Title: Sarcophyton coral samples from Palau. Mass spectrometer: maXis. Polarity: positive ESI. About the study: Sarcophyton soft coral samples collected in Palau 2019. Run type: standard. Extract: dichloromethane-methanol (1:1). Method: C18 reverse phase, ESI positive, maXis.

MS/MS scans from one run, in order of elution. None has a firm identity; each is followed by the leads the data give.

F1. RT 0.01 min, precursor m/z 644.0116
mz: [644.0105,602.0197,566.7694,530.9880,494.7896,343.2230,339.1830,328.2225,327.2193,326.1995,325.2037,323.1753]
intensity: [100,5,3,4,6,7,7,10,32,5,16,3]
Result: Reads as inorganic or metal-containing ion. This scan alone may not settle the call.

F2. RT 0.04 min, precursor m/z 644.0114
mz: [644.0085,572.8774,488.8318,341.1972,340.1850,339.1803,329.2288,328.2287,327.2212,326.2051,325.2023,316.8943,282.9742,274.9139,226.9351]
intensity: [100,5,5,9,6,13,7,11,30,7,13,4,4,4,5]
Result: Reads as inorganic or metal-containing ion. This scan alone may not settle the call.

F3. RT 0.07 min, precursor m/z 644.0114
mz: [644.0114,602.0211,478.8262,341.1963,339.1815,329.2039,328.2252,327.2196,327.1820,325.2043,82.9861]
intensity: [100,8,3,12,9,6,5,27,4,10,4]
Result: Reads as inorganic or metal-containing ion. This scan alone may not settle the call.

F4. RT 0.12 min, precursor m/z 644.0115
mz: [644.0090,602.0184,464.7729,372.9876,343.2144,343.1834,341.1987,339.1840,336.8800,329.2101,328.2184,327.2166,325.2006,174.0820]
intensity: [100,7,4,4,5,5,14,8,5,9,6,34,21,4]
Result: Reads as inorganic or metal-containing ion. This scan alone may not settle the call.

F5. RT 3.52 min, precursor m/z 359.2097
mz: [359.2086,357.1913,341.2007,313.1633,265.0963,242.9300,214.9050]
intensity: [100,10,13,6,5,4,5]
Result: Ion formula probably C22H28N2NaO+. Another ion of the same compound would help confirm this.

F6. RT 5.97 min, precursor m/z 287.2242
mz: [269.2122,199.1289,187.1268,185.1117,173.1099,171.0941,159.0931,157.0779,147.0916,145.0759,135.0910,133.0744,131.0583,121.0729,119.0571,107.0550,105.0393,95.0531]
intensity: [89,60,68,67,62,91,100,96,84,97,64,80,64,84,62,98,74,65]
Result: Mass differences fit H2O to 269.2122. Small ions: 147.0916 C9H11N2+, 145.0759 C9H9N2+.

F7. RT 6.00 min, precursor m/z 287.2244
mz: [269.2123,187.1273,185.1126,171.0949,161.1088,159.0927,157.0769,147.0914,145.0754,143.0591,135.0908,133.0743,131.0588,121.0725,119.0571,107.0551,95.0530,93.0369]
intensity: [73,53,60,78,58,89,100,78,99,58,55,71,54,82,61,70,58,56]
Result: Mass differences fit H2O to 269.2123. Small ions: 147.0914 C9H11N2+.

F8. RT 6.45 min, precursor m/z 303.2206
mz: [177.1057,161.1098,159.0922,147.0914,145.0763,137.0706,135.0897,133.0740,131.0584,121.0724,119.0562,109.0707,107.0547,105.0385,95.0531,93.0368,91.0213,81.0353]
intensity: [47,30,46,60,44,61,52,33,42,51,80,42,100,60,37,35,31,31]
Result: No confident match or formula.

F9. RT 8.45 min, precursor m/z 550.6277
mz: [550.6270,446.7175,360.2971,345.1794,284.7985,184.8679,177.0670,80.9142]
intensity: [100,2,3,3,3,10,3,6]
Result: Reads as inorganic or metal-containing ion.

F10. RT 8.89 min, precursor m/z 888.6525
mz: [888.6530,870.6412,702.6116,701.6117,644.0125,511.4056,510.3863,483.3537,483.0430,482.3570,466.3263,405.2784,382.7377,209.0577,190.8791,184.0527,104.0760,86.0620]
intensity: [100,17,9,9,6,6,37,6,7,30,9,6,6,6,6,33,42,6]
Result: Mass differences fit H2O to 870.6412.

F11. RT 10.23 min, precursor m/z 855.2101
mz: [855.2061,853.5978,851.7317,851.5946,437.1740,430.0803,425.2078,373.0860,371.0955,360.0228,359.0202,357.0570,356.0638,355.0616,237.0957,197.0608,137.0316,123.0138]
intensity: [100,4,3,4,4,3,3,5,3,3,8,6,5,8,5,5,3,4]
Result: Ion formula probably C42H40NaO18+. This scan alone may not settle the call.

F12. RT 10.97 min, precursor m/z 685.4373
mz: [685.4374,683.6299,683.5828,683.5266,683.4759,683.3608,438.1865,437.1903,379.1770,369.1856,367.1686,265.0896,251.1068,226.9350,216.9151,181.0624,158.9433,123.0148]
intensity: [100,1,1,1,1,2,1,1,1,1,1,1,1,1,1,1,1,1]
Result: Ion formula probably C42H63NaO4P+. Another ion of the same compound would help confirm this.

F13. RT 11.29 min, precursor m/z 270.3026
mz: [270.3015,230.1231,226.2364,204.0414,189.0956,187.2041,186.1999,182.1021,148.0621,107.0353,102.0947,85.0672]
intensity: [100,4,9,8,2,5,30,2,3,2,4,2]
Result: No annotation.

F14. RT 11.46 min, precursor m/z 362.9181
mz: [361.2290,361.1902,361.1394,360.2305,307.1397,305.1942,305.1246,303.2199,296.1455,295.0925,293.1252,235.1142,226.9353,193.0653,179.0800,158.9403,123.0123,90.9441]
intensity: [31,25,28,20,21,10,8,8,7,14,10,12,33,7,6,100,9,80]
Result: Reads as inorganic or metal-containing ion.

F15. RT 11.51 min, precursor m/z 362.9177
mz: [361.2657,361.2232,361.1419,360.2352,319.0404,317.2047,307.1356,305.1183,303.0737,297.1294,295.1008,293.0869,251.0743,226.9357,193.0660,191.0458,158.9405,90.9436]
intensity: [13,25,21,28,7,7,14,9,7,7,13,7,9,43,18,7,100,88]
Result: Reads as inorganic or metal-containing ion.
